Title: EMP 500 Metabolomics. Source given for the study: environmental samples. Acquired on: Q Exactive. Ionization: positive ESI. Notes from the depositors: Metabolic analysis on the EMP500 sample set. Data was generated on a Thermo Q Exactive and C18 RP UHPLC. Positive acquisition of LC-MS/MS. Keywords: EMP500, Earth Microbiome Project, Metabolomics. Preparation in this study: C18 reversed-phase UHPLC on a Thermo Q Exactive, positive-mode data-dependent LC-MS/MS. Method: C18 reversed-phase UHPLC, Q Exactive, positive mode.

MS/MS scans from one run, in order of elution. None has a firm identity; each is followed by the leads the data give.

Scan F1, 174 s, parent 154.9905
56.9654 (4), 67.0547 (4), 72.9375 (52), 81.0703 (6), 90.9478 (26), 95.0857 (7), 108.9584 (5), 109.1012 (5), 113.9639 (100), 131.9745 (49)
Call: Likely inorganic or metal-containing ion. Estimated probability 0.80.

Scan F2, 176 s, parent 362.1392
107.0493 (3, C7H7O+), 121.0650 (2, C8H9O+), 299.1653 (2), 302.1174 (3, C20H16NO2+ (C2H4O2 lost)), 316.0956 (3, C20H14NO3+ (C2H6O lost)), 316.1336 (4, C21H18NO2+ (CH2O2 lost)), 316.1958 (4), 316.2261 (2), 317.1192 (2, C21H17O3+ (CH3NO lost)), 327.1593 (2), 330.1496 (1), 344.0913 (3), 344.1290 (17, C22H18NO3+ (H2O lost)), 344.1650 (4), 344.1875 (4), 344.2217 (7), 345.1663 (3), 362.1391 (100, C22H20NO4+ (precursor))
Call: Ion formula probably C22H20NO4+. Estimated probability 0.56.

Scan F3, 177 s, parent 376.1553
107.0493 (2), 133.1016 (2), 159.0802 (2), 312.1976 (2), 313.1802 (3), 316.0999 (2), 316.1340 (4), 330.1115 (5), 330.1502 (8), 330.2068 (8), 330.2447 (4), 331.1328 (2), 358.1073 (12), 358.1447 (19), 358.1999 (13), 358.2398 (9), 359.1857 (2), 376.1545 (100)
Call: Precursor loses H2O to 358.1447, CH2O2 to 330.1502, C2H4O2 to 316.1340. Low-mass fragments fit 133.1016 C10H13+. Formula: undetermined. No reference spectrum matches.

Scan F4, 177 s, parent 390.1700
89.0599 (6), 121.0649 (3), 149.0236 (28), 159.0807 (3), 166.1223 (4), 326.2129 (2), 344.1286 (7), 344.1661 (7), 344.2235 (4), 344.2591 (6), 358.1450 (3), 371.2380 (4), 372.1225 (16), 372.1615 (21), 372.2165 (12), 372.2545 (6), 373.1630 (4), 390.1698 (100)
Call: Precursor loses CH2O2 to 344.1661, C2H6O to 344.1286. Low-mass fragments fit 89.0599 C4H9O2+. Formula: undetermined. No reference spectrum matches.

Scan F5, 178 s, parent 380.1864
73.0651 (8, C4H9O+), 107.0496 (2, C7H7O+), 288.1400 (2, C20H18NO+ (C3H8O3 lost)), 317.1178 (3, C21H17O3+ (C2H9NO lost)), 320.1293 (4, C20H18NO3+ (C3H8O lost)), 320.1660 (3, C21H22NO2+ (C2H4O2 lost)), 333.1489 (3, C22H21O3+ (CH5NO lost)), 334.1081 (3), 334.1449 (9, C21H20NO3+ (C2H6O lost)), 334.1805 (13, C22H24NO2+ (CH2O2 lost)), 334.2154 (2), 344.1310 (2), 362.1027 (4), 362.1389 (14), 362.1763 (19, C23H24NO3+ (H2O lost)), 362.2139 (9), 363.1765 (4), 380.1856 (100, C23H26NO4+ (precursor))
Call: Ion formula probably C23H26NO4+. Estimated probability 0.63.

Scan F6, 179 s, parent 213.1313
56.9652 (2), 77.0060 (3, C2H5OS+), 81.0701 (8, C6H9+), 88.0756 (2), 93.0698 (2, C7H9+), 95.0857 (5, C7H11+), 107.0856 (3, C8H11+), 109.1010 (1, C8H13+), 121.1012 (4, C9H13+ (C3H8OS lost)), 131.9299 (4), 135.1168 (2, C10H15+ (C2H6OS lost)), 137.1325 (3, C10H17+ (C2H4OS lost)), 149.1325 (1, C11H17+ (CH4OS lost)), 149.9406 (7), 161.1328 (1, C12H17+ (H4OS lost)), 163.1483 (12, C12H19+ (H2OS lost)), 195.1375 (2), 213.1305 (100, C12H21OS+ (precursor))
Call: Ion formula probably C12H21OS+. A better scan would help confirm this. Estimated probability 0.87.

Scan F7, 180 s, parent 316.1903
102.0914 (2), 225.1284 (1, C16H17O+ (C3H9NO2 lost)), 253.1227 (2, C17H17O2+ (C2H9NO lost)), 256.1331 (2, C16H18NO2+ (C3H8O lost)), 269.1534 (2, C18H21O2+ (CH5NO lost)), 270.1500 (5, C17H20NO2+ (C2H6O lost)), 270.1851 (4, C18H24NO+ (CH2O2 lost)), 270.2213 (2), 271.1333 (2, C17H19O3+ (C2H7N lost)), 271.1680 (2, C18H23O2+ (CH3NO lost)), 281.1178 (1), 297.1477 (2), 298.1440 (9), 298.1797 (5, C19H24NO2+ (H2O lost)), 298.2162 (10), 299.1270 (2), 299.1639 (3, C19H23O3+ (NH3 lost)), 316.1904 (100, C19H26NO3+ (precursor))
Call: Ion formula C19H26NO3+; adduct and structure open. Estimated probability 1.00.

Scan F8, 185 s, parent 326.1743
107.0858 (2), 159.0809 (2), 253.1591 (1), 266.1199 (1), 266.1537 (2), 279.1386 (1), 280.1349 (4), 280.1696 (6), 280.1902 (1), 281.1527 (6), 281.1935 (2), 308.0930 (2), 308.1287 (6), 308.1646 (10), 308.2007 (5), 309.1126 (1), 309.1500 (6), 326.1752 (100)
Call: Ion formula C18H25NNaO3+; adduct and structure open. This ion alone may not settle the call.
